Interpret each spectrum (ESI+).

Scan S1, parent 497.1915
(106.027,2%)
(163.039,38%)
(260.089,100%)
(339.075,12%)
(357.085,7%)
Ion formula probably C26H29N2O8+. This ion alone may not settle the call. Confidence 0.64. RT = 3.3 min.
Peak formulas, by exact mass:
- 339.075 C18H13NO6+•
- 260.089 C11H16O7+•
- 163.039 C9H7O3+

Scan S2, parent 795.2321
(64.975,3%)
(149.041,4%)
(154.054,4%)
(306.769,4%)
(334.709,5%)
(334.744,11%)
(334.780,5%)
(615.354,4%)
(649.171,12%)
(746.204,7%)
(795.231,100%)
Ion formula probably C34H44NaO20+. This ion alone may not settle the call. RT = 3.5 min

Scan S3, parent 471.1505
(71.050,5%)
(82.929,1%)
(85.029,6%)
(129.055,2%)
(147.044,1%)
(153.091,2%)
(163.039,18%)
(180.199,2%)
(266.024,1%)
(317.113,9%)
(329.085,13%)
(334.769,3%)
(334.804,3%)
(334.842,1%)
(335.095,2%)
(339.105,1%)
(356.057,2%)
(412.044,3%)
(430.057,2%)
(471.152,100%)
The ion is C21H27O12+. A better scan would help confirm this. RT = 1.9 min

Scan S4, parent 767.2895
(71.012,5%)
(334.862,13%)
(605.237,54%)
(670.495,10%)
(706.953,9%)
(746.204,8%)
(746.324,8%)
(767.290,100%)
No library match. No formula scored well. Precursor loses C6H10O5 to 605.237. Fragments with one fitting formula: 71.012 C3H3O2+. RT = 5.7 min

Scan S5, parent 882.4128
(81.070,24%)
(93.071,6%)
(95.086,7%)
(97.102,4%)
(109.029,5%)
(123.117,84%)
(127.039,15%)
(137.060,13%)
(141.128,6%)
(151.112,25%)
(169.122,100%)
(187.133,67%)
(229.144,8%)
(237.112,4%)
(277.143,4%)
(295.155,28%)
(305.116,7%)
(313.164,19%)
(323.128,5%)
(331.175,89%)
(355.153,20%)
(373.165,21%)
Likely formula C43H60O18 ([M+NH4]+, ion C43H64NO18+). Confidence 0.81. RT = 5.7 min.
Peak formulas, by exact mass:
- 373.165 C21H25O6+
- 355.153 C21H23O5+
- 331.175 C16H27O7+
- 323.128 C20H19O4+
- 313.164 C16H25O6+
- 305.116 C20H17O3+
- 295.155 C16H23O5+
- 277.143 C16H21O4+
- 229.144 C12H21O4+
- 187.133 C10H19O3+
- 169.122 C10H17O2+
- 151.112 C10H15O+
- 141.128 C9H17O+
- 137.060 C8H9O2+
- 127.039 C6H7O3+
- 123.117 C9H15+
- 109.029 C6H5O2+
- 95.086 C7H11+
- 93.071 C7H9+
- 81.070 C6H9+

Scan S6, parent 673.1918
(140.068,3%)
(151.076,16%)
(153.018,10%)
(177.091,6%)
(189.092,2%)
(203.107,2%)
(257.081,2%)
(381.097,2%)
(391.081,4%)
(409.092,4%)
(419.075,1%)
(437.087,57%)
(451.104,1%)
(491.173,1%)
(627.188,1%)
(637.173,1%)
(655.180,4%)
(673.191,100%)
Ion formula probably C34H34NaO13+. This ion alone may not settle the call. Confidence 0.52. RT = 5.7 min.
Peak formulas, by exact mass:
- 673.191 C34H34NaO13+ (precursor)
- 655.180 C34H32NaO12+ (loss of H2O)
- 391.081 C22H15O7+
- 203.107 C13H15O2+
- 177.091 C11H13O2+
- 153.018 C7H5O4+
- 151.076 C9H11O2+

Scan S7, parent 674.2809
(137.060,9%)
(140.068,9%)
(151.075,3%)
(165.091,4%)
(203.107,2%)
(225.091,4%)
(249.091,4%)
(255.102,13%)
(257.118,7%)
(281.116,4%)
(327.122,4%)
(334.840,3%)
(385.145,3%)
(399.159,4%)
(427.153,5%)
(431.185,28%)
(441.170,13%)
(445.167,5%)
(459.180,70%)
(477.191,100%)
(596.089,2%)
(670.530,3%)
Likely formula C34H40O13 ([M+NH4]+, ion C34H44NO13+). Confidence 0.87. RT = 5.3 min.
Peak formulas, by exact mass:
- 477.191 C28H29O7+
- 431.185 C27H27O5+
- 281.116 C18H17O3+
- 257.118 C16H17O3+
- 255.102 C16H15O3+
- 225.091 C15H13O2+
- 165.091 C10H13O2+
- 137.060 C8H9O2+

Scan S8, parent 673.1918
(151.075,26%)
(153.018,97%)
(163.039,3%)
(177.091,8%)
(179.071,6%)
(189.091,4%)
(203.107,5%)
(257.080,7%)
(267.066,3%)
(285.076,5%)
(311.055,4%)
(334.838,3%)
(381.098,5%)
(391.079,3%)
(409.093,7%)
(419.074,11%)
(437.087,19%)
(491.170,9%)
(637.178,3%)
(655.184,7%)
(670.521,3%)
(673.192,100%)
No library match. Formula candidates: C37H29N4O9+ (score 0.13, explains 94%). RT = 5.2 min

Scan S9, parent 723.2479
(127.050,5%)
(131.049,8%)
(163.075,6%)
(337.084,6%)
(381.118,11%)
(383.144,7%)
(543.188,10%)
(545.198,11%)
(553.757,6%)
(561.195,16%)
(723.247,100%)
Likely formula C32H44O17 ([M+Na]+, ion C32H44NaO17+). Confidence 0.89. RT = 1.9 min.
Peak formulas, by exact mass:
- 723.247 C32H44NaO17+ (precursor)
- 561.195 C26H34NaO12+
- 545.198 C26H34NaO11+
- 543.188 C19H36NaO16+
- 383.144 C29H19O+
- 163.075 C10H11O2+
- 131.049 C9H7O+

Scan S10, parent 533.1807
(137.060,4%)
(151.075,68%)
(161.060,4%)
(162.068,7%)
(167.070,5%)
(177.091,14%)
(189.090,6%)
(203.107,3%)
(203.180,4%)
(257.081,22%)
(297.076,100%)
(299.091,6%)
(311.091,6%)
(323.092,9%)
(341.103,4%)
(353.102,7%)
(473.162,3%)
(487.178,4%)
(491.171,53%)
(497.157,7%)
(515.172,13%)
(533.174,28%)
Likely formula C30H28O9 ([M+H]+, ion C30H29O9+). Confidence 0.85. RT = 5.4 min.
Peak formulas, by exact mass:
- 515.172 C30H27O8+ (loss of H2O)
- 497.157 C30H25O7+ (loss of 2 H2O)
- 491.171 C28H27O8+ (loss of C2H2O)
- 353.102 C20H17O6+
- 323.092 C19H15O5+
- 311.091 C18H15O5+
- 299.091 C17H15O5+
- 297.076 C17H13O5+
- 257.081 C15H13O4+
- 189.090 C12H13O2+
- 177.091 C11H13O2+
- 167.070 C9H11O3+
- 161.060 C10H9O2+
- 151.075 C9H11O2+
- 137.060 C8H9O2+

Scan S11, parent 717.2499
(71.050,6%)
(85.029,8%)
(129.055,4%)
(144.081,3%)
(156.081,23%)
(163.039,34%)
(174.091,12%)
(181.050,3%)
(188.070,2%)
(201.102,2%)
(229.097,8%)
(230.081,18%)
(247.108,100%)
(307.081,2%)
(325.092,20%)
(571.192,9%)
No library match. Formula candidates: C34H41N2O15+ (score 0.14, explains 100%). Fragments with one fitting formula: 156.081 C11H10N+, 85.029 C4H5O2+, 71.050 C4H7O+. RT = 4.4 min

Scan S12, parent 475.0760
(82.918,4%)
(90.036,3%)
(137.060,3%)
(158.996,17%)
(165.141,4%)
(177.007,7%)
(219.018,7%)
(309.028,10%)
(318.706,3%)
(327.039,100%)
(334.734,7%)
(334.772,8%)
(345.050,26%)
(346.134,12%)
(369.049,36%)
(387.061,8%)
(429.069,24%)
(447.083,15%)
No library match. No formula scored well. Precursor loses CO to 447.083, CH2O2 to 429.069. RT = 3.1 min

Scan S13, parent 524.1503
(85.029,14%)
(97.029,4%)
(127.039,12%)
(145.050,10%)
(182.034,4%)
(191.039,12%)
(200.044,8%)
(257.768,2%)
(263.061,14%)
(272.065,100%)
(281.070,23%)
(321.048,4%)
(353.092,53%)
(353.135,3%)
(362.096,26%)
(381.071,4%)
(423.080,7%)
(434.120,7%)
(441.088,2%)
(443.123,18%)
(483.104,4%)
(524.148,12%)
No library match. No formula scored well. Precursor loses C6H10O5 to 362.096. Fragments with one fitting formula: 85.029 C4H5O2+. RT = 1.9 min

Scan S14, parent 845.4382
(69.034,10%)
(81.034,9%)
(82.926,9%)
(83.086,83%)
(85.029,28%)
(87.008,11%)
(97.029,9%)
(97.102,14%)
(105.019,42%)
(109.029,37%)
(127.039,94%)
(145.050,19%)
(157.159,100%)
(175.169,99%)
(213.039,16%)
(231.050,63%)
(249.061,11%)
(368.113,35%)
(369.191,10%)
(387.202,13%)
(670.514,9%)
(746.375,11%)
Ion formula probably C38H69O20+. Confidence 0.51. RT = 5.2 min.
Peak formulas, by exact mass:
- 746.375 C36H58O16+•
- 387.202 C19H31O8+
- 369.191 C19H29O7+
- 249.061 C9H13O8+
- 231.050 C9H11O7+
- 213.039 C9H9O6+
- 175.169 C10H23O2+
- 157.159 C10H21O+
- 145.050 C6H9O4+
- 127.039 C6H7O3+
- 109.029 C6H5O2+
- 105.019 C3H5O4+
- 97.102 C7H13+
- 97.029 C5H5O2+
- 87.008 C3H3O3+
- 85.029 C4H5O2+
- 83.086 C6H11+
- 81.034 C5H5O+
- 69.034 C4H5O+

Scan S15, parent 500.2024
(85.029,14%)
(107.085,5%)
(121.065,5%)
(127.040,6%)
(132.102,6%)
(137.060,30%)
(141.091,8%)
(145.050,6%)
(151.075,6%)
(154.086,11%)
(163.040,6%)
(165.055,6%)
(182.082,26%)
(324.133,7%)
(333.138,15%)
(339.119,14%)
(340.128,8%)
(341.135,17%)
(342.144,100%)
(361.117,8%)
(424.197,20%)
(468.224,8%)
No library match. Formula candidates: C25H30N3O8+ (score 0.17, explains 96%). Fragments with one fitting formula: 154.086 C8H12NO2+, 132.102 C6H14NO2+, 127.040 C6H7O3+, 121.065 C8H9O+, 107.085 C8H11+, 85.029 C4H5O2+. RT = 1.9 min

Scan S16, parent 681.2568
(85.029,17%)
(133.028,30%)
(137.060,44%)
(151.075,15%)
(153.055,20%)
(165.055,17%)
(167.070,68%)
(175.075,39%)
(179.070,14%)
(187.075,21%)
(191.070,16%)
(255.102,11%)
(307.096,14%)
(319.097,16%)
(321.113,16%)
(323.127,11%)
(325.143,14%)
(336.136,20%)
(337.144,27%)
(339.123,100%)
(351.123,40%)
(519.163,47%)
Ion formula probably C36H41O13+. Confidence 0.76. RT = 4.9 min.
Peak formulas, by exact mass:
- 519.163 C29H27O9+
- 351.123 C21H19O5+
- 339.123 C20H19O5+
- 337.144 C21H21O4+
- 336.136 C21H20O4+•
- 325.143 C20H21O4+
- 323.127 C20H19O4+
- 321.113 C20H17O4+
- 319.097 C20H15O4+
- 307.096 C19H15O4+
- 255.102 C16H15O3+
- 191.070 C11H11O3+
- 187.075 C12H11O2+
- 179.070 C10H11O3+
- 175.075 C11H11O2+
- 167.070 C9H11O3+
- 165.055 C9H9O3+
- 153.055 C8H9O3+
- 151.075 C9H11O2+
- 137.060 C8H9O2+
- 133.028 C8H5O2+
- 85.029 C4H5O2+

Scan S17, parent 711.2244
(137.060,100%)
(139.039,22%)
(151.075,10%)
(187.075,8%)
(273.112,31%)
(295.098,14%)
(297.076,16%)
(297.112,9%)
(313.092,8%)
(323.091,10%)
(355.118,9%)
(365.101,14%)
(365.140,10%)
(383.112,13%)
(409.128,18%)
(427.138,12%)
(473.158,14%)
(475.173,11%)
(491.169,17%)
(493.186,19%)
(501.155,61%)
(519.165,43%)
Likely formula C35H36N4O11 ([M+Na]+, ion C35H36N4NaO11+). This ion alone may not settle the call. Confidence 0.83. RT = 5.6 min.
Peak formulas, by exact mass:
- 187.075 C12H11O2+
- 151.075 C9H11O2+
- 139.039 C7H7O3+
- 137.060 C8H9O2+

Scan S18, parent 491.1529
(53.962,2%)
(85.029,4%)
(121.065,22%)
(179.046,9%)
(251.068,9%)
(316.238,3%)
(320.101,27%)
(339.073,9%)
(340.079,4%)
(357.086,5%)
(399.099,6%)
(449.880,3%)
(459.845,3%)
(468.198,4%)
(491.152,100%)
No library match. No formula scored well. Fragments with one fitting formula: 121.065 C8H9O+, 85.029 C4H5O2+. RT = 3.3 min

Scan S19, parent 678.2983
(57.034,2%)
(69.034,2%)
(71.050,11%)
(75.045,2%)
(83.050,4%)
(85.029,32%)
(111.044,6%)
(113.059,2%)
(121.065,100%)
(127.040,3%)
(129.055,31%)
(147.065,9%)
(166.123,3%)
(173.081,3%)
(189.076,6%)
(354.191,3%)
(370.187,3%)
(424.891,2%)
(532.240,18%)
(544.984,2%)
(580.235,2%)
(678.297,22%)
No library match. Formula candidates: C30H48NO16+ (score 0.62, explains 92%). The first would be C30H44O16 as [M+NH4]+. Assuming C30H48NO16+: fragments: 532.240 C24H38NO12+, 189.076 C8H13O5+, 147.065 C6H11O4+, 129.055 C6H9O3+, 121.065 C8H9O+, 111.044 C6H7O2+, 85.029 C4H5O2+, 83.050 C5H7O+, 71.050 C4H7O+. Precursor loses C6H10O4 to 532.240. RT = 1.9 min

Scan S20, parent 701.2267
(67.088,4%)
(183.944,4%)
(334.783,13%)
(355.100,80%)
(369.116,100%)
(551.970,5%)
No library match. Formula candidates: C34H39FN2O11P+ (score 0.77, explains 73%); C29H42NaO18+ (score 0.21, explains 66%). The first would be C34H38FN2O11P as [M+H]+. RT = 2.7 min

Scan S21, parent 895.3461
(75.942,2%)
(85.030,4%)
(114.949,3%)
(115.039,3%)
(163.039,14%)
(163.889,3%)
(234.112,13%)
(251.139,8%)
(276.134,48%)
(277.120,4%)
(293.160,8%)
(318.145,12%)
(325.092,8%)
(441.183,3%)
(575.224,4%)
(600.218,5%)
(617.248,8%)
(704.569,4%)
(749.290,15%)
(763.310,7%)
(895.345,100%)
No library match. No formula scored well. Precursor loses C6H10O4 to 749.290. Fragments with one fitting formula: 115.039 C5H7O3+. RT = 4.3 min

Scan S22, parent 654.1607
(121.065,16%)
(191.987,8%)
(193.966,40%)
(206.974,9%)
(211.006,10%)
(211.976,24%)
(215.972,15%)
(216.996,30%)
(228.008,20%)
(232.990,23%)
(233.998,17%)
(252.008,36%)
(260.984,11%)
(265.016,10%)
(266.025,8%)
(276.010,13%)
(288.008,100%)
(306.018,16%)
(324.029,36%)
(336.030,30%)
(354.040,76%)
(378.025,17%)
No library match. Formula candidates: C27H32N3O14S+ (score 0.21, explains 100%). Fragments with one fitting formula: 121.065 C8H9O+. RT = 3.3 min

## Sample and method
Organism or sample type: Forsythia
Instrument: Orbitrap Fusion
Study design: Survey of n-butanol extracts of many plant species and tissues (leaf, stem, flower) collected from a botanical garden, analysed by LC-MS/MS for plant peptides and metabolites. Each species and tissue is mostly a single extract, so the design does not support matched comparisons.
Setting: botanical garden, adult live plants
Material: stem
Study: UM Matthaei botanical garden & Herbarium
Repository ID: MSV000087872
